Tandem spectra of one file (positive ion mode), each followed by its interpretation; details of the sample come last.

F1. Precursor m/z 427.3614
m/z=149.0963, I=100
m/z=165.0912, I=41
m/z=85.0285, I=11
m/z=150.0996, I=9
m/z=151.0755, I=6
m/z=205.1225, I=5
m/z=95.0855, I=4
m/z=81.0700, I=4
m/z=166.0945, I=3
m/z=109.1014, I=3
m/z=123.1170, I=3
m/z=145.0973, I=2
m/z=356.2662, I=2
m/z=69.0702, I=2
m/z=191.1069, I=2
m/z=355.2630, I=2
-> Best ion formula, uncertain: C25H48NO4+. What was isolated is the M+1 isotope of that ion. Confidence 0.81. It comes off at 5.5 min.

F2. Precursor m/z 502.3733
m/z=89.0598, I=100
m/z=133.0862, I=59
m/z=121.0650, I=48 (C8H9O+)
m/z=165.0911, I=35 (C10H13O2+)
m/z=71.0858, I=35 (C5H11+)
m/z=359.2065, I=34 (C18H31O7+)
m/z=291.2314, I=25
m/z=85.1013, I=22 (C6H13+)
m/z=247.2054, I=17 (C17H27O+)
m/z=177.1122, I=15
m/z=485.3479, I=15 (C27H49O7+)
m/z=57.0704, I=14 (C4H9+)
m/z=209.1174, I=13 (C12H17O3+)
m/z=147.0807, I=11 (C10H11O+)
m/z=360.2092, I=9
m/z=87.0442, I=7 (C4H7O2+)
m/z=292.2343, I=6
m/z=447.3477, I=6
m/z=134.0897, I=5
m/z=93.0699, I=5 (C7H9+)
m/z=486.3608, I=5
m/z=122.0683, I=5
m/z=248.2092, I=4
m/z=148.0041, I=4
m/z=135.0809, I=4 (C9H11O+)
m/z=149.0961, I=4 (C10H13O+)
m/z=461.2666, I=4
m/z=95.0865, I=3
m/z=166.0967, I=3
m/z=335.2642, I=3
m/z=271.1585, I=3
m/z=315.1855, I=3
m/z=90.0639, I=3
m/z=163.1143, I=3
m/z=69.0707, I=3
m/z=167.1092, I=3
-> [M+NH4]+ of C27H48O7; a weak lead is CCCCCCCCCc1ccc(OCCOCCOCCOCCOCCOCCO)cc1 or something close to it. Confidence 0.51. It comes off at 5.5 min.
Possible structures for C27H48O7 [M+NH4]+ (probability): CCCCCCC(C)(C)c1ccc(OCCOCCOCCOCCOCCOCCO)cc1 0.21; CCCCCCCCCc1ccc(OCCOCCOCCOCCOCCOCCO)cc1 0.14; none of these 0.65

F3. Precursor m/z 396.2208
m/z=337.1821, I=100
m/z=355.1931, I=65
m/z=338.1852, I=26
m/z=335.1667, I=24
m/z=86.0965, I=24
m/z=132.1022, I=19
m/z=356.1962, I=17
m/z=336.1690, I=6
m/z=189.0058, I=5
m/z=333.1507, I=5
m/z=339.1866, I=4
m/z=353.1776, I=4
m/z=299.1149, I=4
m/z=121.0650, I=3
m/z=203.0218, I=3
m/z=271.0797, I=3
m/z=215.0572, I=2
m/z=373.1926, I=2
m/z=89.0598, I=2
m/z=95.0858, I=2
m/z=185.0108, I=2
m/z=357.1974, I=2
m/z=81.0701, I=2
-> Formula candidates: C21H34NO4S+ (score 0.62, explains 74%). If right, neutral C21H33NO4S, [M+H]+. If C21H34NO4S+: peaks explained: 355.1931 C19H31O4S+, 353.1776 C19H29O4S+, 337.1821 C19H29O3S+, 335.1667 C19H27O3S+, 333.1507 C19H25O3S+, 132.1022 C6H14NO2+, 86.0965 C5H12N+. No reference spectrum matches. It comes off at 5.5 min.

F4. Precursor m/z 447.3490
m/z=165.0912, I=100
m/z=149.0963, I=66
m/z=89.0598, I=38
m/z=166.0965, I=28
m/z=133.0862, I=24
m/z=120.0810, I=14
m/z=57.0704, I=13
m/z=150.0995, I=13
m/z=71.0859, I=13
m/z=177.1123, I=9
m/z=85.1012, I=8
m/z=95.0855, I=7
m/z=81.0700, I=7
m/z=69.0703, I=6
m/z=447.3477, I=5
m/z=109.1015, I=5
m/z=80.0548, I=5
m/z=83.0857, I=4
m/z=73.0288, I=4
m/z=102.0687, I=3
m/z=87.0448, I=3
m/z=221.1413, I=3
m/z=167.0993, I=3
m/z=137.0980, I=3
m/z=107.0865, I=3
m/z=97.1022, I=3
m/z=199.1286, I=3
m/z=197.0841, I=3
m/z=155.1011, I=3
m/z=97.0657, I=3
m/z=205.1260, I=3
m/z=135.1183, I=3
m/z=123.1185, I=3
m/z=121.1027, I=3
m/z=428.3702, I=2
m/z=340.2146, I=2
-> Low-mass fragments fit 120.0810 C8H10N+, 109.1015 C8H13+, 95.0855 C7H11+, 89.0598 C4H9O2+, 85.1012 C6H13+, 81.0700 C6H9+, 71.0859 C5H11+, 69.0703 C5H9+, 57.0704 C4H9+. Possible markers: 89.0598 (polyethylene glycol unit). No formula scored well. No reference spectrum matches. It comes off at 5.5 min.

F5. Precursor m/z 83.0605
m/z=56.0500, I=100 (C3H6N+)
m/z=83.0605, I=48 (C4H7N2+ precursor)
m/z=57.0533, I=4
-> Likely formula C4H6N2 ([M+H]+, ion C4H7N2+). Confidence 0.83. It comes off at 5.5 min.
Possible structures for C4H6N2 [M+H]+ (probability): Fomepizole, Cc1cn[nH]c1 0.15; 4-methylimidazole, Cc1cnc[nH]1 0.08; 1-Methylimidazole, Cn1ccnc1 0.08; 2-Methylimidazole, Cc1ncc[nH]1 0.04; none of these 0.65

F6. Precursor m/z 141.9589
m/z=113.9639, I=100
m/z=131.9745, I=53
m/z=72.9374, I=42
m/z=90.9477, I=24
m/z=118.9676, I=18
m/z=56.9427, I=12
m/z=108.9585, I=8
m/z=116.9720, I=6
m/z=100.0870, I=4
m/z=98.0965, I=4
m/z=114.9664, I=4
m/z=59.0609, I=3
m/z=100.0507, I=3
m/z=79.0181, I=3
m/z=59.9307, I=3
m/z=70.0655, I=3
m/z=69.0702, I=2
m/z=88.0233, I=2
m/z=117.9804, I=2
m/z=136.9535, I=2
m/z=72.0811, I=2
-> Reads as inorganic or metal-containing ion. Confidence 0.80. It comes off at 5.5 min.

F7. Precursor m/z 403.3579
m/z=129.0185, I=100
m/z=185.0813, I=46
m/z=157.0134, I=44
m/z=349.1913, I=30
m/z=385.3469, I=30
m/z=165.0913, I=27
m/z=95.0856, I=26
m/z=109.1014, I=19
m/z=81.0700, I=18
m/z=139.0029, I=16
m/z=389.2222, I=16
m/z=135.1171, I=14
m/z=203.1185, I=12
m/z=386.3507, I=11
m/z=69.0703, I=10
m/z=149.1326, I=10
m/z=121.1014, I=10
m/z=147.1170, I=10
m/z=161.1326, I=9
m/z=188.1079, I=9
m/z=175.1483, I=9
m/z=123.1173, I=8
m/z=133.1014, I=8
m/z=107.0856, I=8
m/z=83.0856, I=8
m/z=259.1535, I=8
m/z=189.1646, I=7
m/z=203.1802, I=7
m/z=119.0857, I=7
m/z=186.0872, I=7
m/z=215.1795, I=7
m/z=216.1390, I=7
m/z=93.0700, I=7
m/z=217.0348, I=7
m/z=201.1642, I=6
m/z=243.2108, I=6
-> Neutral losses: H2O to 385.3469. Low-mass fragments fit 161.1326 C12H17+, 149.1326 C11H17+, 147.1170 C11H15+, 135.1171 C10H15+, 133.1014 C10H13+, 123.1173 C9H15+, 121.1014 C9H13+, 119.0857 C9H11+, 109.1014 C8H13+, 107.0856 C8H11+, 95.0856 C7H11+, 93.0700 C7H9+, 83.0856 C6H11+, 81.0700 C6H9+, 69.0703 C5H9+. No formula scored well. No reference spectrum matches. It comes off at 5.5 min.

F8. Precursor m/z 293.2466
m/z=95.0856, I=100 (C7H11+)
m/z=81.0701, I=84 (C6H9+)
m/z=67.0546, I=51 (C5H7+)
m/z=109.1013, I=46 (C8H13+)
m/z=123.1170, I=23 (C9H15+)
m/z=69.0702, I=15 (C5H9+)
m/z=121.1014, I=15 (C9H13+)
m/z=93.0700, I=14 (C7H9+)
m/z=137.1328, I=13 (C10H17+)
m/z=107.0857, I=13 (C8H11+)
m/z=293.2460, I=13 (C19H33O2+ precursor)
m/z=83.0856, I=12 (C6H11+)
m/z=135.1171, I=11 (C10H15+)
m/z=149.1326, I=11 (C11H17+)
m/z=97.1013, I=10 (C7H13+)
m/z=173.1329, I=9
m/z=96.0889, I=8
m/z=163.1483, I=7 (C12H19+)
m/z=79.0544, I=7 (C6H7+)
m/z=57.0704, I=7 (C4H9+)
m/z=243.2102, I=7 (C18H27+)
m/z=71.0858, I=7 (C5H11+)
m/z=161.1324, I=6 (C12H17+)
m/z=131.0858, I=6 (C10H11+)
m/z=133.1014, I=6 (C10H13+)
m/z=147.1169, I=6 (C11H15+)
m/z=82.0733, I=6
m/z=261.2210, I=6 (C18H29O+)
m/z=159.1171, I=6 (C12H15+)
m/z=177.1277, I=6 (C12H17O+)
m/z=119.0858, I=6 (C9H11+)
m/z=145.1014, I=6 (C11H13+)
m/z=55.0547, I=5 (C4H7+)
m/z=163.1118, I=5 (C11H15O+)
m/z=151.1117, I=5 (C10H15O+)
m/z=151.1482, I=5 (C11H19+)
-> Tentatively the lipid FA 18:3 methyl ester (C19H32O2, [M+H]+). Confidence 0.59. It comes off at 5.6 min.

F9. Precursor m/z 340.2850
m/z=340.2847, I=100 (C20H38NO3+ precursor)
m/z=298.2734, I=36 (C18H36NO2+)
m/z=60.0449, I=29 (C2H6NO+)
m/z=83.0857, I=28 (C6H11+)
m/z=95.0856, I=27 (C7H11+)
m/z=81.0701, I=22 (C6H9+)
m/z=69.0702, I=22 (C5H9+)
m/z=109.1014, I=21 (C8H13+)
m/z=133.1016, I=21 (C10H13+)
m/z=97.1013, I=21 (C7H13+)
m/z=280.2632, I=19 (C18H34NO+)
m/z=67.0545, I=13 (C5H7+)
m/z=121.1016, I=12 (C9H13+)
m/z=123.1171, I=11 (C9H15+)
m/z=93.0699, I=11 (C7H9+)
m/z=107.0856, I=10 (C8H11+)
m/z=57.0704, I=10 (C4H9+)
m/z=71.0859, I=10 (C5H11+)
m/z=119.0858, I=9 (C9H11+)
m/z=142.1590, I=9 (C9H20N+)
m/z=111.1170, I=9 (C8H15+)
m/z=55.0547, I=9 (C4H7+)
m/z=135.1174, I=9 (C10H15+)
m/z=263.2370, I=9 (C18H31O+)
m/z=147.1169, I=9 (C11H15+)
m/z=151.1120, I=9 (C10H15O+)
m/z=161.1327, I=9 (C12H17+)
m/z=125.0977, I=7
m/z=86.0610, I=7 (C4H8NO+)
m/z=299.2819, I=6
m/z=149.1344, I=6
m/z=105.0711, I=6 (C8H9+)
m/z=137.0978, I=6
m/z=159.1188, I=6
m/z=175.1507, I=6
m/z=245.2305, I=5
-> Likely formula C20H37NO3 ([M+H]+, ion C20H38NO3+). Confidence 0.79. It comes off at 5.6 min.

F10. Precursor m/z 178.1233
m/z=178.1228, I=100 (C11H16NO+ precursor)
m/z=137.0825, I=80 (C8H11NO+•)
m/z=119.0493, I=48 (C8H7O+)
m/z=58.0656, I=19 (C3H8N+)
m/z=95.0604, I=18
m/z=91.0543, I=14 (C7H7+)
m/z=113.9638, I=7
m/z=120.0556, I=7
m/z=95.0857, I=6 (C7H11+)
m/z=88.0216, I=6
m/z=155.9748, I=5
m/z=110.0716, I=4
m/z=131.9762, I=4
m/z=116.9734, I=4
m/z=109.1024, I=4 (C8H13+)
m/z=136.0888, I=4
m/z=128.9523, I=3
m/z=81.0706, I=3 (C6H9+)
m/z=68.0503, I=3
m/z=146.9634, I=3
m/z=72.9379, I=3
m/z=139.0999, I=3
m/z=161.0843, I=2
m/z=96.0562, I=2
m/z=139.9895, I=2
m/z=121.0652, I=2
m/z=138.1035, I=2
-> Likely formula C11H16NO ([M]+, ion C11H16NO+). Confidence 0.75. It comes off at 5.6 min.
Possible structures for C11H16NO [M]+ (probability): (2-formylphenyl)methyl-trimethylazanium, C[N+](C)(C)Cc1ccccc1C=O 0.34; trimethyl(phenacyl)azanium, C[N+](C)(C)CC(=O)c1ccccc1 0.18; (3-formylphenyl)methyl-trimethylazanium, C[N+](C)(C)Cc1cccc(C=O)c1 0.16; (4-formylphenyl)methyl-trimethylazanium, C[N+](C)(C)Cc1ccc(C=O)cc1 0.05; none of these 0.27

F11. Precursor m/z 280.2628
m/z=95.0856, I=100 (C7H11+)
m/z=81.0701, I=99 (C6H9+)
m/z=109.1013, I=68 (C8H13+)
m/z=69.0702, I=67 (C5H9+)
m/z=83.0856, I=63 (C6H11+)
m/z=97.1013, I=60 (C7H13+)
m/z=263.2366, I=58 (C18H31O+)
m/z=67.0546, I=52 (C5H7+)
m/z=245.2262, I=50 (C18H29+)
m/z=57.0704, I=46 (C4H9+)
m/z=123.1169, I=39 (C9H15+)
m/z=71.0858, I=37 (C5H11+)
m/z=55.0548, I=29 (C4H7+)
m/z=121.1014, I=27 (C9H13+)
m/z=133.1014, I=26 (C10H13+)
m/z=93.0699, I=22 (C7H9+)
m/z=119.0871, I=22
m/z=149.1328, I=21 (C11H17+)
m/z=107.0857, I=21 (C8H11+)
m/z=147.1170, I=21 (C11H15+)
m/z=161.1348, I=21
m/z=135.1171, I=20 (C10H15+)
m/z=137.1327, I=19 (C10H17+)
m/z=111.1169, I=19 (C8H15+)
m/z=163.1480, I=15 (C12H19+)
m/z=151.1483, I=14 (C11H19+)
m/z=175.1487, I=14
m/z=105.0712, I=14
m/z=100.0760, I=13 (C5H10NO+)
m/z=114.0928, I=13
m/z=264.2397, I=13
m/z=97.0650, I=12 (C6H9O+)
m/z=79.0546, I=12 (C6H7+)
m/z=246.2294, I=12
m/z=179.1796, I=12 (C13H23+)
m/z=165.1639, I=12 (C12H21+)
-> Tentatively the lipid FA 18:2 amide (C18H33NO, [M+H]+). Confidence 0.66. It comes off at 5.6 min.

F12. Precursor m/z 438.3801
m/z=89.0598, I=100
m/z=133.0862, I=67
m/z=239.1489, I=52 (C10H23O6+)
m/z=71.0859, I=27 (C5H11+)
m/z=57.0704, I=23 (C4H9+)
m/z=85.1013, I=20 (C6H13+)
m/z=87.0442, I=13 (C4H7O2+)
m/z=421.3521, I=12 (C23H49O6+)
m/z=177.1124, I=10
m/z=165.0912, I=8 (C10H13O2+)
m/z=151.0969, I=7 (C6H15O4+)
m/z=95.0855, I=6 (C7H11+)
m/z=240.1521, I=6
m/z=109.1013, I=5 (C8H13+)
m/z=107.0858, I=5 (C8H11+)
m/z=81.0701, I=5 (C6H9+)
m/z=121.1016, I=4 (C9H13+)
m/z=69.0702, I=4 (C5H9+)
m/z=134.0913, I=4
m/z=195.1228, I=4 (C8H19O5+)
m/z=422.3558, I=4
m/z=119.0857, I=4
m/z=90.0630, I=4
m/z=107.0703, I=4
m/z=135.1171, I=4
m/z=416.1871, I=3
m/z=93.0698, I=3
m/z=83.0858, I=3
m/z=147.1188, I=3
m/z=123.1185, I=3
m/z=239.1268, I=3
m/z=105.0711, I=3
m/z=145.1030, I=2
m/z=159.1187, I=2
m/z=99.1180, I=2
m/z=149.1344, I=2
-> Likely formula C23H48O6 ([M+NH4]+, ion C23H52NO6+). Confidence 0.88. It comes off at 5.6 min.
Possible structures for C23H48O6 [M+NH4]+ (probability): 2-[2-[2-[2-(2-tridecoxyethoxy)ethoxy]ethoxy]ethoxy]ethanol, CCCCCCCCCCCCCOCCOCCOCCOCCOCCO 0.30; CCCCCCCCCCCC(C)OCCOCCOCCOCCOCCO (in silico) 0.07; none of these 0.63

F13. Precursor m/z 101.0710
m/z=59.0608, I=100 (C2H7N2+)
m/z=60.0448, I=17 (C2H6NO+)
m/z=101.0710, I=8 (C4H9N2O+ precursor)
m/z=56.0500, I=6 (C3H6N+)
m/z=58.0656, I=3
m/z=60.0642, I=2
m/z=60.0812, I=2
m/z=58.0292, I=2
-> Likely formula C4H8N2O ([M+H]+, ion C4H9N2O+). Confidence 0.80. It comes off at 5.6 min.

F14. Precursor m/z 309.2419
m/z=277.2158, I=100 (C18H29O2+)
m/z=179.1432, I=85 (C12H19O+)
m/z=81.0701, I=61 (C6H9+)
m/z=71.0858, I=55 (C5H11+)
m/z=93.0700, I=54 (C7H9+)
m/z=151.1119, I=51 (C10H15O+)
m/z=95.0856, I=50 (C7H11+)
m/z=135.1171, I=45 (C10H15+)
m/z=99.0805, I=44 (C6H11O+)
m/z=107.0856, I=40 (C8H11+)
m/z=121.1014, I=37 (C9H13+)
m/z=109.1013, I=37 (C8H13+)
m/z=69.0702, I=37 (C5H9+)
m/z=67.0546, I=36 (C5H7+)
m/z=79.0544, I=29 (C6H7+)
m/z=278.2197, I=29
m/z=83.0857, I=28 (C6H11+)
m/z=149.1326, I=26 (C11H17+)
m/z=97.1013, I=25 (C7H13+)
m/z=95.0492, I=25 (C6H7O+)
m/z=161.1325, I=24 (C12H17+)
m/z=133.1015, I=21 (C10H13+)
m/z=119.0858, I=21 (C9H11+)
m/z=105.0700, I=20 (C8H9+)
m/z=125.0964, I=19 (C8H13O+)
m/z=147.1172, I=18 (C11H15+)
m/z=91.0543, I=18 (C7H7+)
m/z=55.0548, I=16 (C4H7+)
m/z=123.1170, I=15 (C9H15+)
m/z=180.1468, I=14
m/z=81.0336, I=13 (C5H5O+)
m/z=57.0704, I=13 (C4H9+)
m/z=165.1277, I=12 (C11H17O+)
m/z=167.1065, I=11 (C10H15O2+)
m/z=83.0492, I=11 (C5H7O+)
m/z=111.0806, I=11 (C7H11O+)
-> Tentatively the lipid FA 18:3;O methyl ester (C19H32O3, [M+H]+). Confidence 0.64. It comes off at 5.6 min.

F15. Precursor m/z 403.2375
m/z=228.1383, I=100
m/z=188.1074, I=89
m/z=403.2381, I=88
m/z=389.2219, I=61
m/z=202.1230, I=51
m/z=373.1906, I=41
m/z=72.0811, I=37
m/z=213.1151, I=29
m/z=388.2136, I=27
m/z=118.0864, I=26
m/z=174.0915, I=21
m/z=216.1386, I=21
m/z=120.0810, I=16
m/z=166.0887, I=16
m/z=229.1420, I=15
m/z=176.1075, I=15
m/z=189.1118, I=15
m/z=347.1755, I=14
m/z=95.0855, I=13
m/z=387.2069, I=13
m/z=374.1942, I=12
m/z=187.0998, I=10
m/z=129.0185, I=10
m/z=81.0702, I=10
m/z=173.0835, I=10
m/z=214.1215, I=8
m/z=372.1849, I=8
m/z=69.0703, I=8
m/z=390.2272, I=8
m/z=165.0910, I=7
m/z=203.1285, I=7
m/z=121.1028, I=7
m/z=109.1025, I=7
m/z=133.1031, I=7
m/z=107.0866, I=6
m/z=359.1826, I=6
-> Possibly a dimer of the ion at 202.1230. Neutral losses: C4H8 to 347.1755. Low-mass fragments fit 120.0810 C8H10N+, 118.0864 C5H12NO2+, 107.0866 C8H11+, 95.0855 C7H11+, 81.0702 C6H9+, 72.0811 C4H10N+, 69.0703 C5H9+. Possible markers: 120.0810 (phenylalanine immonium). No formula scored well. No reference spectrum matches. It comes off at 5.6 min.

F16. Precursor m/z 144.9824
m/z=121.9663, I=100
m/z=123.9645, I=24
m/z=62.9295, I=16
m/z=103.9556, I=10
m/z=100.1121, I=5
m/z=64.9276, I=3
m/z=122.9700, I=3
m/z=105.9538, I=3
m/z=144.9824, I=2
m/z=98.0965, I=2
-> Reads as inorganic or metal-containing ion. Confidence 0.80. It comes off at 5.6 min.

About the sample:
Organism: Mus musculus
MS platform: Q-Exactive
Preparation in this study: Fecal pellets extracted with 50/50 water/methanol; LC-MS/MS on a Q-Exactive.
Sample metadata: material: feces; cage: 7; dose: 6 weeks; setting: On counter; medium: high-fat diet; latitude and longitude as deposited: 32.84 N, 117.26 W; treatment: room air control; extract: 50/50 water/methanol; time: collection 3; genotype: LDLR knockout
Data set: Mouse Fecal Metabolites
